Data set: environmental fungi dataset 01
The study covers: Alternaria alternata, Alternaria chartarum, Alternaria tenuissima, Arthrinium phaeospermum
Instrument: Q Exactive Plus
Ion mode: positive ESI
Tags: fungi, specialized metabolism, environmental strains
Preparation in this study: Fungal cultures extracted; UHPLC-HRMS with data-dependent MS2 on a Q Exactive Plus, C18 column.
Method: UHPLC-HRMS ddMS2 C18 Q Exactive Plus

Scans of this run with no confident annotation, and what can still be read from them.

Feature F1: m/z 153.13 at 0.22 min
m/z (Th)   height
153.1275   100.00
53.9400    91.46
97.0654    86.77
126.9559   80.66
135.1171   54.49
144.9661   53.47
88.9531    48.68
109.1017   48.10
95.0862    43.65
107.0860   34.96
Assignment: Fragments with one fitting formula: 95.0862 C7H11+.

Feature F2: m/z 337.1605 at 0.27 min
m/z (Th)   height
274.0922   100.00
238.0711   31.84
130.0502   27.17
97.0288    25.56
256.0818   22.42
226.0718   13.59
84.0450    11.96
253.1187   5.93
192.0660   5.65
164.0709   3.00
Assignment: Fragments with one fitting formula: 130.0502 C5H8NO3+, 97.0288 C5H5O2+, 84.0450 C4H6NO+.

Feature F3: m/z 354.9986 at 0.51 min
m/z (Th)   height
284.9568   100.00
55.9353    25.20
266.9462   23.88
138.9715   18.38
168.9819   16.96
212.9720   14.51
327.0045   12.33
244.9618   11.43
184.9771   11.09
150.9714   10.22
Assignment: Reads as inorganic or metal-containing ion. Estimated probability 0.80.

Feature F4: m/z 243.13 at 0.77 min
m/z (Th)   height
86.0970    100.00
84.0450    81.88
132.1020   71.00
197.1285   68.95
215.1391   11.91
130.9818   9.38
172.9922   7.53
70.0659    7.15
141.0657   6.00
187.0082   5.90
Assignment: Fragments with one fitting formula: 132.1020 C6H14NO2+, 86.0970 C5H12N+, 84.0450 C4H6NO+.

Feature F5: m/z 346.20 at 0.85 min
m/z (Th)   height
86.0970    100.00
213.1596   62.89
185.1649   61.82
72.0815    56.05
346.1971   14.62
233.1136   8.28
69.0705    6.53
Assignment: Fragments with one fitting formula: 86.0970 C5H12N+, 69.0705 C5H9+.

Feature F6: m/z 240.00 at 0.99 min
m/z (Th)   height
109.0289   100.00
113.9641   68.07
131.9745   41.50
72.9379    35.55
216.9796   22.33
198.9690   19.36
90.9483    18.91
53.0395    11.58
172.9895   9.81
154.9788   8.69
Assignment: Reads as inorganic or metal-containing ion. Estimated probability 0.65.

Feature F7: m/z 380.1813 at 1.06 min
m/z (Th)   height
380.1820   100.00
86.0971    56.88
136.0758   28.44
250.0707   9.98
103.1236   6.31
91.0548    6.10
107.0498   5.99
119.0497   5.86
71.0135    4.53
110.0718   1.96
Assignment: Fragments with one fitting formula: 136.0758 C8H10NO+, 107.0498 C7H7O+, 103.1236 C5H15N2+, 91.0548 C7H7+, 86.0971 C5H12N+.

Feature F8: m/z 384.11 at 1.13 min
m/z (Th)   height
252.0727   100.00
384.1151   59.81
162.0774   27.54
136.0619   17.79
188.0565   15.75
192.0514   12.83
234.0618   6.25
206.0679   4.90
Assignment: Fragments with one fitting formula: 162.0774 C7H8N5+, 136.0619 C5H6N5+.

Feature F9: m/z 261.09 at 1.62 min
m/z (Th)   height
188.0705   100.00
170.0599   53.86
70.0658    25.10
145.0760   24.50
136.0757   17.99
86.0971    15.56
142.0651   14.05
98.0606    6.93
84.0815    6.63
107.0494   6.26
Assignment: Fragments with one fitting formula: 145.0760 C9H9N2+, 142.0651 C10H8N+, 136.0757 C8H10NO+, 107.0494 C7H7O+, 98.0606 C5H8NO+, 86.0971 C5H12N+.

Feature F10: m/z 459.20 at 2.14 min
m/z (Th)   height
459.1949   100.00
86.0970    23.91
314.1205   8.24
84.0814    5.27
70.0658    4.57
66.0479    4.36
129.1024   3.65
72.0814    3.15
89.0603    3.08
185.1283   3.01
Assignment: Fragments with one fitting formula: 129.1024 C6H13N2O+, 89.0603 C4H9O2+, 86.0970 C5H12N+, 84.0814 C5H10N+, 72.0814 C4H10N+.

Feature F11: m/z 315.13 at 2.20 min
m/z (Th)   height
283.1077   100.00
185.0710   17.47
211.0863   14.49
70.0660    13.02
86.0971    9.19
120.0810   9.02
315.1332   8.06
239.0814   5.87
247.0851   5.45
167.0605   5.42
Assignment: Fragments with one fitting formula: 120.0810 C8H10N+, 86.0971 C5H12N+.

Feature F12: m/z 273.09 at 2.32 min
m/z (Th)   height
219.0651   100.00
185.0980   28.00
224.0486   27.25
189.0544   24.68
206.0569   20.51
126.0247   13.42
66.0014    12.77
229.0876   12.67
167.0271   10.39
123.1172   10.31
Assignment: Fragments with one fitting formula: 123.1172 C9H15+.

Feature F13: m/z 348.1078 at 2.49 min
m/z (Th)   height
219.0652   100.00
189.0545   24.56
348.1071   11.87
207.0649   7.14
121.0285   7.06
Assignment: Fragments with one fitting formula: 121.0285 C7H5O2+.

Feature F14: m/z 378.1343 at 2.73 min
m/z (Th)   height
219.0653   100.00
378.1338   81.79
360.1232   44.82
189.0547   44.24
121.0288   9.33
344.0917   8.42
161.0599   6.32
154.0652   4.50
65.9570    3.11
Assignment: Unassigned.

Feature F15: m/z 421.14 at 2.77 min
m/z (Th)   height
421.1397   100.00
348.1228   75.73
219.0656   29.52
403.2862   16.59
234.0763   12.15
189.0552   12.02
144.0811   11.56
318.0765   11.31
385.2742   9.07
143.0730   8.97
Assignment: Fragments with one fitting formula: 144.0811 C10H10N+.
